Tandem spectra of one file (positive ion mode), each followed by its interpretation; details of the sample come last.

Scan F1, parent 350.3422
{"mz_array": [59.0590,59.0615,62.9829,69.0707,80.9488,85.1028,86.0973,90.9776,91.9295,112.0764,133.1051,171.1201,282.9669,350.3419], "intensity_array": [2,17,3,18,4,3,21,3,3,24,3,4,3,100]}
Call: Likely formula C23H43NO ([M+H]+, ion C23H44NO+). Likely class: Piperidines. Confidence 0.87. Eluted at 8.6 min.
Annotated peaks: 350.3419 precursor; 112.0764 C6H10NO+; 86.0973 C5H12N+; 85.1028 C6H13+; 69.0707 C5H9+

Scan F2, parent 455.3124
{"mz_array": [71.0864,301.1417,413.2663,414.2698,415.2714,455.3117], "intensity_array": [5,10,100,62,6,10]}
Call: Tentative composition C27H44NaO4+. Confidence 0.58. Eluted at 8.4 min.
Annotated peaks: 455.3117 precursor; 413.2663 C24H38NaO4+ (loss of C3H6); 301.1417 C16H22NaO4+; 71.0864 C5H11+
Possible structures for C27H44O4 [M+Na]+ (probability): 1-O-hexadecyl 2-O-propan-2-yl benzene-1,2-dicarboxylate, CCCCCCCCCCCCCCCCOC(=O)c1ccccc1C(=O)OC(C)C 0.29; not listed 0.71

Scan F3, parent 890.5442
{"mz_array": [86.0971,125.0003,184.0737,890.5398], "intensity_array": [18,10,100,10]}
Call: Tentative composition C47H82NNaO11P+. This ion alone may not settle the call. Confidence 0.58. Eluted at 8.6 min.
Annotated peaks: 86.0971 C5H12N+

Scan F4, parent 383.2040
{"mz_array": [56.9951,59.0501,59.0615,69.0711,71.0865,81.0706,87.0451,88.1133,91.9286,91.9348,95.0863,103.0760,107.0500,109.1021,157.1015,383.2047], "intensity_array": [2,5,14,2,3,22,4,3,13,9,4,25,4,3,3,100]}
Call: Tentatively Tributyl citrate, CCCCOC(=O)CC(O)(CC(=O)OCCCC)C(=O)OCCCC (C18H32O7, [M+Na]+). This scan alone may not settle the call. Confidence 0.69. Eluted at 8.6 min.
Annotated peaks: 383.2047 precursor; 157.1015 C12H13+; 109.1021 C8H13+; 107.0500 C7H7O+; 103.0760 C5H11O2+; 95.0863 C7H11+; 87.0451 C4H7O2+; 81.0706 C6H9+; 71.0865 C5H11+; 69.0711 C5H9+; 59.0501 C3H7O+; 56.9951 H2NaO2+
Possible structures for C18H32O7 [M+Na]+ (probability): Tributyl citrate, CCCCOC(=O)CC(O)(CC(=O)OCCCC)C(=O)OCCCC 0.69; not listed 0.31

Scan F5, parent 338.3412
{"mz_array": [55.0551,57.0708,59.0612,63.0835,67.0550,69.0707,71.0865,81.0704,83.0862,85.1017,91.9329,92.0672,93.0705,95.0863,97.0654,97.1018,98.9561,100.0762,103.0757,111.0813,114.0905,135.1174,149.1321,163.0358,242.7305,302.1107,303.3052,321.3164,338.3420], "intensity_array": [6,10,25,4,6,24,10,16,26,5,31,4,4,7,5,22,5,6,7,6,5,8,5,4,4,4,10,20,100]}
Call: Likely formula C22H43NO ([M+H]+, ion C22H44NO+). Confidence 0.78. Eluted at 8.6 min.
Annotated peaks: 338.3420 precursor; 321.3164 C22H41O+ (loss of NH3); 303.3052 C22H39+ (loss of H2O + NH3); 149.1321 C11H17+; 135.1174 C10H15+; 111.0813 C7H11O+; 100.0762 C5H10NO+; 97.1018 C7H13+; 97.0654 C6H9O+; 95.0863 C7H11+; 93.0705 C7H9+; 85.1017 C6H13+; 83.0862 C6H11+; 81.0704 C6H9+; 71.0865 C5H11+; 69.0707 C5H9+; 67.0550 C5H7+; 57.0708 C4H9+; 55.0551 C4H7+

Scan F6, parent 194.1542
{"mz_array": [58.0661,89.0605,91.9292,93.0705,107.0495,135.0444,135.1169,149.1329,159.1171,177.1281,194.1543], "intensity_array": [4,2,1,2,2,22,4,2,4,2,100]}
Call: Likely formula C12H19NO ([M+H]+, ion C12H20NO+). Eluted at 8.5 min.

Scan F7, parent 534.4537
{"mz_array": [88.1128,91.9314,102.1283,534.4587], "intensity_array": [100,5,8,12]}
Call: Low-mass fragments fit 102.1283 C6H16N+, 88.1128 C5H14N+. Tentative formulas, best first: C33H60NO4+, score 0.23. Eluted at 8.5 min.

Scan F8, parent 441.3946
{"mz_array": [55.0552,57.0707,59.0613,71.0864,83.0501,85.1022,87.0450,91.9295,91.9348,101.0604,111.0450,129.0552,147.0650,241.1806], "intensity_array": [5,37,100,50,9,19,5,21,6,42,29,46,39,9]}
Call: Likely formula C27H52O4 ([M+H]+, ion C27H53O4+). Confidence 0.90. Eluted at 8.5 min.
Annotated peaks: 241.1806 C14H25O3+; 147.0650 C6H11O4+; 129.0552 C6H9O3+; 111.0450 C6H7O2+; 101.0604 C5H9O2+; 87.0450 C4H7O2+; 85.1022 C6H13+; 83.0501 C5H7O+; 71.0864 C5H11+; 57.0707 C4H9+; 55.0552 C4H7+
Possible structures for C27H52O4 [M+H]+ (probability): CCCCCCCCCCCCCOC(=O)CCCCC(=O)OCCCCCCCC (in silico) 0.14; not listed 0.86

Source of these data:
Organism: Homo sapiens
Instrument: Q-Exactive
Study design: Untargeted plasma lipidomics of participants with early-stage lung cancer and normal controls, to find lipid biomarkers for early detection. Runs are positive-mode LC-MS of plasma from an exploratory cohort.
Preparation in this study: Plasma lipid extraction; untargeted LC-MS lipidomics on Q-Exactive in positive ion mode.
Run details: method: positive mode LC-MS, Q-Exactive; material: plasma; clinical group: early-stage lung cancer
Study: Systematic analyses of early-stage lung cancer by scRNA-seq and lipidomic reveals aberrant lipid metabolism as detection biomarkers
